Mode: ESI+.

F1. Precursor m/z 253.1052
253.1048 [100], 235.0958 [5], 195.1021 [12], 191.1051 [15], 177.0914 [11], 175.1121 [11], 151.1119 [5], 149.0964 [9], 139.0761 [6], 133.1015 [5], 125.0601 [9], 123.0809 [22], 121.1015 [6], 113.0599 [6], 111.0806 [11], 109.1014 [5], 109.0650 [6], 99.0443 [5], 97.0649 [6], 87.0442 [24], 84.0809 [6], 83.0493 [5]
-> Losses from the precursor: H2O to 235.0958. Small ions: 151.1119 C10H15O+, 139.0761 C8H11O2+, 125.0601 C7H9O2+, 113.0599 C6H9O2+, 111.0806 C7H11O+, 109.1014 C8H13+, 109.0650 C7H9O+, 99.0443 C5H7O2+, 97.0649 C6H9O+, 87.0442 C4H7O2+, 84.0809 C5H10N+, 83.0493 C5H7O+. Retention 139 s.

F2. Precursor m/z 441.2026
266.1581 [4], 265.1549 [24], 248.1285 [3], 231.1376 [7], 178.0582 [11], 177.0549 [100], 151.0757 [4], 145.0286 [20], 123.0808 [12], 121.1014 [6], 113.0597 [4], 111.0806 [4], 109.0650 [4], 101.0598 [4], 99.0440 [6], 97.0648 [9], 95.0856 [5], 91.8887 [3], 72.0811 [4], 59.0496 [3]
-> Likely Diferuloyl putrescine, COc1cc(C=CC(=O)NCCCCNC(=O)C=Cc2ccc(O)c(OC)c2)ccc1O (C24H28N2O6, [M+H]+). Likely class: Cinnamic acids and derivatives. Retention 200 s.
Chance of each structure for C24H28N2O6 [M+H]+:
  Diferuloyl putrescine, COc1cc(C=CC(=O)NCCCCNC(=O)C=Cc2ccc(O)c(OC)c2)ccc1O (0.88)
  something else (0.12)
Assigned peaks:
  95.0856 C7H11+
  97.0648 C6H9O+
  99.0440 C5H7O2+
  101.0598 C5H9O2+
  109.0650 C7H9O+
  145.0286 C9H5O2+
  177.0549 C10H9O3+ feruloyl acylium
  231.1376 C15H19O2+
  265.1549 C14H21N2O3+ (loss of C10H8O3)

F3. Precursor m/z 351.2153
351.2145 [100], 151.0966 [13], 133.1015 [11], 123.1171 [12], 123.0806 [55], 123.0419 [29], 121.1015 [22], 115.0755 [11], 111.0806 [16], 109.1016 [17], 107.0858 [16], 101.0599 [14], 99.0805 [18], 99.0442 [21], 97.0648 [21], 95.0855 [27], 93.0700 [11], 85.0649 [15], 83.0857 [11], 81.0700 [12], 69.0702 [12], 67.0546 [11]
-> Small ions: 133.1015 C10H13+, 123.1171 C9H15+, 115.0755 C6H11O2+, 111.0806 C7H11O+, 109.1016 C8H13+, 107.0858 C8H11+, 101.0599 C5H9O2+, 99.0805 C6H11O+, 99.0442 C5H7O2+, 97.0648 C6H9O+, 95.0855 C7H11+, 93.0700 C7H9+, 85.0649 C5H9O+, 83.0857 C6H11+, 81.0700 C6H9+, 69.0702 C5H9+, 67.0546 C5H7+. Formula candidates: C18H32NaO5+, score 0.14. Retention 259 s.

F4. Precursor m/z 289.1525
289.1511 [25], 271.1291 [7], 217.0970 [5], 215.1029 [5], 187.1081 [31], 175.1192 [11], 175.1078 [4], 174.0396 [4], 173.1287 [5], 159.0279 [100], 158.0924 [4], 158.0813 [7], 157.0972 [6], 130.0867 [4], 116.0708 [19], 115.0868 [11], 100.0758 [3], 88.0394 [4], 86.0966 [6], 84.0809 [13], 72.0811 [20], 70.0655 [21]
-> Best ion formula, uncertain: C11H21N4O5+. This ion alone may not settle the call. Retention 20 s.
Assigned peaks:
  70.0655 C4H8N+
  72.0811 C4H10N+
  84.0809 C5H10N+
  86.0966 C5H12N+
  115.0868 C5H11N2O+ (loss of C6H10N2O4)
  116.0708 C5H10NO2+ (loss of C6H11N3O3)
  130.0867 C6H12NO2+ (loss of C5H9N3O3)
  157.0972 C7H13N2O2+ (loss of C4H8N2O3)
  158.0813 C7H12NO3+ (loss of C4H9N3O2)
  158.0924 C6H12N3O2+ (loss of C5H9NO3)
  159.0279 C4H5N3O4+•
  173.1287 C8H17N2O2+ (loss of C3H4N2O3)
  175.1192 C6H15N4O2+ (loss of C5H6O3)
  187.1081 C8H15N2O3+ (loss of C3H6N2O2)
  215.1029 C9H15N2O4+ (loss of C2H6N2O)
  289.1511 precursor

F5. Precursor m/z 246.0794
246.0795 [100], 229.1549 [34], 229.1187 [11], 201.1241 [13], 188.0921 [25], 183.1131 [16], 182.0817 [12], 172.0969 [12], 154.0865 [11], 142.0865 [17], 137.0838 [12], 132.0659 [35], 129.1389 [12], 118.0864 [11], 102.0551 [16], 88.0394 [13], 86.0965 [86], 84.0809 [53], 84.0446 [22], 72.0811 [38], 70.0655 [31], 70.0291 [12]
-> Formula candidates: C10H16NO4S+, score 0.52. Top candidate: [M+H]+ of C10H15NO4S. Under C10H16NO4S+: assigned ions: 188.0921 C8H14NO4+, 182.0817 C9H12NO3+, 172.0969 C8H14NO3+, 154.0865 C8H12NO2+, 142.0865 C7H12NO2+, 132.0659 C5H10NO3+, 118.0864 C5H12NO2+, 102.0551 C4H8NO2+, 88.0394 C3H6NO2+, 86.0965 C5H12N+, 84.0809 C5H10N+, 84.0446 C4H6NO+, 72.0811 C4H10N+, 70.0655 C4H8N+, 70.0291 C3H4NO+. Retention 23 s.

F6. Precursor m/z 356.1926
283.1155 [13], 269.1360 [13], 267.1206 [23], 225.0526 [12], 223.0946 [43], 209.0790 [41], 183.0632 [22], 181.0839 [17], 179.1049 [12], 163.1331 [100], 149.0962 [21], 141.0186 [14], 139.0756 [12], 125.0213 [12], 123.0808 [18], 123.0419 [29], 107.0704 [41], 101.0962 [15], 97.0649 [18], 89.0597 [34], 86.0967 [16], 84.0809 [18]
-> Likely formula C14H26O9 ([M+NH4]+, ion C14H30NO9+). Likely class: Organooxygen compounds. This scan alone may not settle the call. Retention 160 s.
Chance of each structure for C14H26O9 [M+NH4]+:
  CCCCOCCOCCOC1OC(C(=O)O)C(O)C(O)C1O (in silico) (0.18)
  something else (0.82)
Assigned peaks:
  89.0597 C4H9O2+
  97.0649 C6H9O+
  101.0962 C6H13O+
  107.0704 C4H11O3+
  139.0756 C8H11O2+
  141.0186 C6H5O4+
  149.0962 C10H13O+
  163.1331 C8H19O3+ (loss of C6H11NO6)

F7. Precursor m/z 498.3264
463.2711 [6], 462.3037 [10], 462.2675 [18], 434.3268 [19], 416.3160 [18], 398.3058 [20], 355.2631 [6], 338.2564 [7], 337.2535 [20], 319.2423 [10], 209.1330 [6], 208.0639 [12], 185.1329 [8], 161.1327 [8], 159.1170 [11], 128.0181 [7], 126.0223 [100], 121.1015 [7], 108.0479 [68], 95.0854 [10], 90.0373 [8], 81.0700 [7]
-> Likely formula C27H47NO5S ([M+H]+, ion C27H48NO5S+). Retention 213 s.
Chance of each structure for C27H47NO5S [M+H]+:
  CC(CCC(=O)NCCS(C)=O)C1CCC2C3C(O)C(O)C4CC(O)CCC4(C)C3CCC12C (in silico) (0.17)
  CC(CCC(=O)NCCS(C)=O)C1CCC2C3C(O)CC4CC(O)CCC4(C)C3CC(O)C12C (0.05)
  something else (0.78)
Assigned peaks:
  81.0700 C6H9+
  90.0373 C3H8NS+
  95.0854 C7H11+
  108.0479 C3H10NOS+
  126.0223 C2H8NO3S+
  159.1170 C12H15+
  161.1327 C12H17+
  185.1329 C14H17+
  208.0639 C7H14NO4S+
  209.1330 C16H17+
  319.2423 C24H31+ (loss of C3H17NO5S)
  337.2535 C24H33O+ (loss of C3H15NO4S)
  355.2631 C24H35O2+ (loss of C3H13NO3S)
  398.3058 C26H40NO2+ (loss of CH8O3S)
  416.3160 C26H42NO3+ (loss of CH6O2S)
  434.3268 C26H44NO4+ (loss of CH4OS)
  462.3037 C27H44NO3S+ (loss of 2 H2O)

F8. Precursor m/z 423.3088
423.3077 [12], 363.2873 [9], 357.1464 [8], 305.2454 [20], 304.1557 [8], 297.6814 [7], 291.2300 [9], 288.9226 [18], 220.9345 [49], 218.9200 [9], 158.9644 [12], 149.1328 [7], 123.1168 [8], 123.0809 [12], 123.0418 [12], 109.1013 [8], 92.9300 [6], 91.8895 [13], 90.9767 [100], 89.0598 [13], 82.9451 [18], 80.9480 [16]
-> Small ions: 149.1328 C11H17+, 123.1168 C9H15+, 109.1013 C8H13+, 89.0598 C4H9O2+. Retention 337 s.

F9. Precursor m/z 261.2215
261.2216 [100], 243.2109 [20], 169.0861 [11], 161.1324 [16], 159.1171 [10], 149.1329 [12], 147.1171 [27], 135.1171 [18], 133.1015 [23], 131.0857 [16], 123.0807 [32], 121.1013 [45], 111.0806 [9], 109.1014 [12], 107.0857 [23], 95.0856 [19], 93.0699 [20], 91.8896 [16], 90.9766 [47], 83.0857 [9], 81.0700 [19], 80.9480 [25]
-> Ion formula C18H29O+; adduct and structure open. Retention 277 s.
Assigned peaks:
  81.0700 C6H9+ (loss of C12H20O)
  83.0857 C6H11+ (loss of C12H18O)
  93.0699 C7H9+ (loss of C11H20O)
  95.0856 C7H11+ (loss of C11H18O)
  107.0857 C8H11+ (loss of C10H18O)
  109.1014 C8H13+ (loss of C10H16O)
  111.0806 C7H11O+ (loss of C11H18)
  131.0857 C10H11+ (loss of C8H18O)
  133.1015 C10H13+ (loss of C8H16O)
  135.1171 C10H15+ (loss of C8H14O)
  147.1171 C11H15+ (loss of C7H14O)
  149.1329 C11H17+ (loss of C7H12O)
  159.1171 C12H15+ (loss of C6H14O)
  161.1324 C12H17+ (loss of C6H12O)
  243.2109 C18H27+ (loss of H2O)
  261.2216 precursor

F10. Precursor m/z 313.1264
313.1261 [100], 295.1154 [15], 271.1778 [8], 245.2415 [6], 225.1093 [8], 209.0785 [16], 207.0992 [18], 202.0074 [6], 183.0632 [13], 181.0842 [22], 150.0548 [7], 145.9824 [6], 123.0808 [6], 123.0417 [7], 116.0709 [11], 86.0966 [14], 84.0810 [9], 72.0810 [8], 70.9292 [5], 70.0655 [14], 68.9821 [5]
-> Losses from the precursor: H2O to 295.1154, C5H8O4 to 181.0842. Small ions: 116.0709 C5H10NO2+, 86.0966 C5H12N+, 84.0810 C5H10N+, 72.0810 C4H10N+, 70.0655 C4H8N+. Retention 125 s.

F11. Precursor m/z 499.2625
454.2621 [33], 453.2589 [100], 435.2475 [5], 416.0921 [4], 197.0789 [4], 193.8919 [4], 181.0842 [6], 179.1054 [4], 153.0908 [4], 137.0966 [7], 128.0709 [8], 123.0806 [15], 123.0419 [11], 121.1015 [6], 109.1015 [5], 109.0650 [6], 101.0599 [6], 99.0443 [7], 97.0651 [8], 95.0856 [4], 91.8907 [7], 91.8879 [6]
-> Losses from the precursor: CH2O2 to 453.2589. Small ions: 137.0966 C9H13O+, 128.0709 C6H10NO2+, 109.0650 C7H9O+, 101.0599 C5H9O2+, 99.0443 C5H7O2+, 97.0651 C6H9O+. Retention 256 s.

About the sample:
Organism or sample type: Mus musculus
Acquired on: Q Exactive
Treatment: mono-colonized with Bacteroides uniformis
Material: feces
Title: Mono-Colonized GF Reporter Mice
